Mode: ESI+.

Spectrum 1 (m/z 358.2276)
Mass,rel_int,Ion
358.227,100,C24H28N3+ precursor
343.204,14,
342.197,15,C23H24N3+ (loss of CH4)
237.136,6,C16H17N2+
Result: Tentatively CNc1ccc(C(=C2C=CC(=[N+](C)C)C=C2)c2ccc(N(C)C)cc2)cc1 (C24H28N3, [M]+). Likely class: Benzene and substituted derivatives. Elutes at 6.7 min.
Candidates for C24H28N3 [M]+, with the chance of each: CNc1ccc(C(=C2C=CC(=[N+](C)C)C=C2)c2ccc(N(C)C)cc2)cc1 0.60 | other 0.40

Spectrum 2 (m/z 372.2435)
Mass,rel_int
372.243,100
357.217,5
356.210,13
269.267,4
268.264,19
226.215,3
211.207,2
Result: Composition C25H30N3+; not identified further. This scan alone may not settle the call. Elutes at 7.1 min.

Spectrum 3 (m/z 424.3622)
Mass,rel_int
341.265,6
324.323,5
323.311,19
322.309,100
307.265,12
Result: Formula candidates: C29H46NO+ 0.14. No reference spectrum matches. Elutes at 7.9 min.

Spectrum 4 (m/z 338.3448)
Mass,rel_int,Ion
338.343,73,C22H44NO+ precursor
321.316,41,C22H41O+ (loss of NH3)
303.304,48,C22H39+ (loss of H2O + NH3)
296.329,32,C20H42N+ (loss of C2H2O)
177.165,32,C13H21+
163.147,35,C12H19+
149.132,47,C11H17+
142.122,42,C8H16NO+
139.112,25,C9H15O+
135.117,100,C10H15+
128.107,30,C7H14NO+
125.096,37,C8H13O+
121.101,64,C9H13+
114.091,53,C6H12NO+
111.116,29,C8H15+
111.081,44,C7H11O+
109.101,38,C8H13+
107.085,43,C8H11+
100.076,40,C5H10NO+
97.100,25,C7H13+
97.065,26,C6H9O+
95.086,40,C7H11+
Result: A weak lead: FA 22:1 amide, C22H43NO, [M+H]+. Elutes at 11.2 min.

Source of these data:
Species named by the depositors: Homo sapiens
Mass spectrometer: maXis
Sample: health: no asthma; material: child mattress dust
Dataset: Mattress Dust
Keywords: asthma
